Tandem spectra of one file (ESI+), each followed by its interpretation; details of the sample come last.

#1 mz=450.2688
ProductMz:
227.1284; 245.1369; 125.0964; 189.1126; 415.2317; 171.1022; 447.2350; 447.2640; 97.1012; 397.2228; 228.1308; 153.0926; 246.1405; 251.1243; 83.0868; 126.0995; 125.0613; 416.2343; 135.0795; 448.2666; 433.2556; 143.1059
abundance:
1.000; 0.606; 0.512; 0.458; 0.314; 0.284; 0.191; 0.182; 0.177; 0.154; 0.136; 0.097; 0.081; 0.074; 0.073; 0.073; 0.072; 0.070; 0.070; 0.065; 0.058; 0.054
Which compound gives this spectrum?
Ion formula probably C21H40NO9+. Retention 4.9 min.

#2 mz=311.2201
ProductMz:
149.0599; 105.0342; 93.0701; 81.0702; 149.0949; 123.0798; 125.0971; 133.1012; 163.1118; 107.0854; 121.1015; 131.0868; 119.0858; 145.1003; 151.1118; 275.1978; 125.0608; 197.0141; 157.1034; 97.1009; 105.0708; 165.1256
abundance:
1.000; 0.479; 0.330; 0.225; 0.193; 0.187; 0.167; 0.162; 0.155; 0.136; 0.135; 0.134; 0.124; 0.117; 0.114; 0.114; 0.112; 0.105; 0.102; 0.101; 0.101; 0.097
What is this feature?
Ion formula C18H31O4+; adduct and structure open. A better scan would help confirm this. Estimated probability 0.95. Retention 4.9 min.

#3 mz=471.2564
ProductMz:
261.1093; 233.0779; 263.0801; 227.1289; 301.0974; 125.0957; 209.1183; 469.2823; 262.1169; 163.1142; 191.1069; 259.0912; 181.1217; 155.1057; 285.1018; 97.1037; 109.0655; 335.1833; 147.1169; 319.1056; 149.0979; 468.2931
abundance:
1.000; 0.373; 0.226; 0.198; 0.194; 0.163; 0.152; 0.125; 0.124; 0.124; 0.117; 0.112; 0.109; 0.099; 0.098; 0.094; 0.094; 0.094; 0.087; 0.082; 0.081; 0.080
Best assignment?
Ion formula probably C26H33F2N4O2+. Estimated probability 0.58. Retention 4.9 min.
Ranked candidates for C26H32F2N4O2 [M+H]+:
  Nc1ncc(-c2ccc(C34CC3CN(C(CF)CF)C4)cc2)cc1C(=O)NC1CCC(O)CC1, p=32%
  none of these, p=68%

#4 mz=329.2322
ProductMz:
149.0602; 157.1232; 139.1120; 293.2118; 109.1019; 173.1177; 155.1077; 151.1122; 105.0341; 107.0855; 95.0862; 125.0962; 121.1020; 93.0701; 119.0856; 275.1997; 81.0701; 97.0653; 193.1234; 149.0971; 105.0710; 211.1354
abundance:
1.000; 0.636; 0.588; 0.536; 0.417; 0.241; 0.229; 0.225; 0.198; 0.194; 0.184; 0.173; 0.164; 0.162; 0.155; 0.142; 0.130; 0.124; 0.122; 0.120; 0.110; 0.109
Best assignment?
Tentatively the lipid FA 18:2;O3 (C18H32O5, [M+H]+). Estimated probability 0.57. Retention 5.0 min.

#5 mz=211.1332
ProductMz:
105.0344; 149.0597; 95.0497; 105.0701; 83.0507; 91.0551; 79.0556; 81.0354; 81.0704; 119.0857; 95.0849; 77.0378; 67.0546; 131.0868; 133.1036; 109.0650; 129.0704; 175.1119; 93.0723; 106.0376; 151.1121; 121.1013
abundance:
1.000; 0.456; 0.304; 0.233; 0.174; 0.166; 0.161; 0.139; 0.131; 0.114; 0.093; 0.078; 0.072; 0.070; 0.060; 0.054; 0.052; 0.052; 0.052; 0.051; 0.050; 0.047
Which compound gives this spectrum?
Ion C12H19O3+, likely [M+H]+ of C12H18O3; structure open. Estimated probability 0.82. Retention 5.0 min.

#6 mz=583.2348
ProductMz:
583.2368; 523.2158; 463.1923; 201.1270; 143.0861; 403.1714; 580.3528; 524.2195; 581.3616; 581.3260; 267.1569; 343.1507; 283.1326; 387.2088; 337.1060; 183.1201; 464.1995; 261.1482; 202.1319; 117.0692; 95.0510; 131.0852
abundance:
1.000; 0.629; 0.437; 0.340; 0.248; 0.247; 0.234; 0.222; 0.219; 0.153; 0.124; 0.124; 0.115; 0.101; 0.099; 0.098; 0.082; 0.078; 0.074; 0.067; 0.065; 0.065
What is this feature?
Ion C26H40NaO13+, likely [M+Na]+ of C26H40O13; structure open. A better scan would help confirm this. Estimated probability 0.70. Retention 5.1 min.

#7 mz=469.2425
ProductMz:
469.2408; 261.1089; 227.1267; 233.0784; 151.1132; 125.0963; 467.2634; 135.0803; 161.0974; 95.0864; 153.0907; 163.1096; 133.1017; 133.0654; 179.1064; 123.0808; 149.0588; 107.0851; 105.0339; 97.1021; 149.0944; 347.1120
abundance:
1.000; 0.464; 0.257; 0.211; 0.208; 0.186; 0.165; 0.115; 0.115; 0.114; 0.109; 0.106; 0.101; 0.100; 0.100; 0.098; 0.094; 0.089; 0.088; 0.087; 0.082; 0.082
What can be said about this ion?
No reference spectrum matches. No formula scored well. By mass alone: 151.1132 C10H15O+, 133.1017 C10H13+, 95.0864 C7H11+. Retention 5.1 min.

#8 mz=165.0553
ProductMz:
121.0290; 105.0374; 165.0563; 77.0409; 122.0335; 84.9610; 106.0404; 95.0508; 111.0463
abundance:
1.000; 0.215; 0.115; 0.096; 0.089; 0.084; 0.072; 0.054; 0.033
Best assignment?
Ion formula probably C9H9O3+. A better scan would help confirm this. Estimated probability 0.90. Retention 5.2 min.

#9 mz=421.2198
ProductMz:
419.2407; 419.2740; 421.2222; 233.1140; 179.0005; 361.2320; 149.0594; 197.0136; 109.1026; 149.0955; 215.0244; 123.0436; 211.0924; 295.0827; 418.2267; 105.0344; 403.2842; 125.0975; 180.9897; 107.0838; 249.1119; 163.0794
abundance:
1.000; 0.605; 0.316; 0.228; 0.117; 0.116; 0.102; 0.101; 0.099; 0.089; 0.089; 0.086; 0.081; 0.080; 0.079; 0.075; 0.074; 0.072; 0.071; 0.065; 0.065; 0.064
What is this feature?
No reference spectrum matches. No formula scored well. By mass alone: 125.0975 C8H13O+, 109.1026 C8H13+. Retention 5.2 min.

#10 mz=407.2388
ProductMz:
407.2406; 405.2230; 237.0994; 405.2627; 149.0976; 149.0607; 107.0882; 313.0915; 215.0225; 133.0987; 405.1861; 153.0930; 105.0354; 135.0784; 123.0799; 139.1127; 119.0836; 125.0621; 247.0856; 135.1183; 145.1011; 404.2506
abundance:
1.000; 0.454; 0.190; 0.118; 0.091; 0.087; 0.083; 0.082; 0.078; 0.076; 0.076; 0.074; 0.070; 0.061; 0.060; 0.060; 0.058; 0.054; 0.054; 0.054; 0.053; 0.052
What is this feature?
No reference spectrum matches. No formula scored well. By mass alone: 149.0976 C10H13O+, 145.1011 C11H13+, 139.1127 C9H15O+. Retention 5.2 min.

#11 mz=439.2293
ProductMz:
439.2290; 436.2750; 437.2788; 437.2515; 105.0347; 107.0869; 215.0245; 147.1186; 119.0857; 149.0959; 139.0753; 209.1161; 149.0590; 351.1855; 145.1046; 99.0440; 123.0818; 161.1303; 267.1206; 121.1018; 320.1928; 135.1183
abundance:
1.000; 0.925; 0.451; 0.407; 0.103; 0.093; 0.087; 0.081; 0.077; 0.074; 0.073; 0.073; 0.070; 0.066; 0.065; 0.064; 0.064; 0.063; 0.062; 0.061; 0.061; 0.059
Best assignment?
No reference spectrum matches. No formula scored well. By mass alone: 123.0818 C8H11O+, 119.0857 C9H11+, 107.0869 C8H11+. Retention 5.2 min.

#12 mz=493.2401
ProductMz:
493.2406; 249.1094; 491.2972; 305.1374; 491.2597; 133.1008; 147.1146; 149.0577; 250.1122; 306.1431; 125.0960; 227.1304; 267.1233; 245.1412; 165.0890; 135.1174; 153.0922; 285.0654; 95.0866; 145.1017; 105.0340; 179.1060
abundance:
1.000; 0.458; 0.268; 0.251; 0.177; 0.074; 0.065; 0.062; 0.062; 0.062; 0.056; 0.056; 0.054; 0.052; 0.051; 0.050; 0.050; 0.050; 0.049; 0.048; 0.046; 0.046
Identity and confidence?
Ion C24H38NaO9+, likely [M+Na]+ of C24H38O9; structure open. A better scan would help confirm this. Estimated probability 0.78. Retention 5.2 min.

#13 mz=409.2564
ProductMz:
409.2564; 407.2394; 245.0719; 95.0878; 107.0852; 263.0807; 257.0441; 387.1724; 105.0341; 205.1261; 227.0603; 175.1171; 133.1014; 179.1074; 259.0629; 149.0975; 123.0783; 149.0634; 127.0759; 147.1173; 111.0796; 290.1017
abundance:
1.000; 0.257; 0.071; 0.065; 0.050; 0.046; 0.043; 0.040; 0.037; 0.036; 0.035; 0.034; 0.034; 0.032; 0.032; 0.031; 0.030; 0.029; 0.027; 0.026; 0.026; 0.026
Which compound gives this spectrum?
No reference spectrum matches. No formula scored well. By mass alone: 149.0975 C10H13O+, 133.1014 C10H13+, 107.0852 C8H11+. Retention 5.3 min.

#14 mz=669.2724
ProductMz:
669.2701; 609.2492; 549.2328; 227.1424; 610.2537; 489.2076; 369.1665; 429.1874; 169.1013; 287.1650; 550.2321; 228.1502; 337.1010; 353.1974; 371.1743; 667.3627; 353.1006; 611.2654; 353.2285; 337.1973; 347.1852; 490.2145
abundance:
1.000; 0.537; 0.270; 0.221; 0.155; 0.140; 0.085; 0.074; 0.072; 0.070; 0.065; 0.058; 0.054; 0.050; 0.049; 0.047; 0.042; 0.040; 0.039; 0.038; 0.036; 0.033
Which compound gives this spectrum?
Ion formula probably C30H46NaO15+. Retention 5.3 min.

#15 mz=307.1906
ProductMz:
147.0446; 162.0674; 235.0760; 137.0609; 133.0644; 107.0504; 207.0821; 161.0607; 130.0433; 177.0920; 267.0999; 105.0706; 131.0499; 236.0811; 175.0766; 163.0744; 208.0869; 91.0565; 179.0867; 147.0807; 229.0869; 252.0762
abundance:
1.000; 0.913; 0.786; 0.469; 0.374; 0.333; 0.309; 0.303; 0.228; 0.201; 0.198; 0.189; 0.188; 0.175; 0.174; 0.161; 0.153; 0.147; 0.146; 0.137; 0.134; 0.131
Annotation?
Tentatively the lipid FA 18:5;O2 (C18H26O4, [M+H]+). A better scan would help confirm this. Estimated probability 0.62. Retention 5.4 min.

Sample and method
Source: Homo sapiens
MS platform: maXis
Preparation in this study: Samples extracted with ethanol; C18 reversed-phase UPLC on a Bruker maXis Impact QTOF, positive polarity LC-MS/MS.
Material: oral cavity swab
Clinical group: healthy late preterm infant
Method: C18 RP-UPLC maXis Impact positive mode
Repository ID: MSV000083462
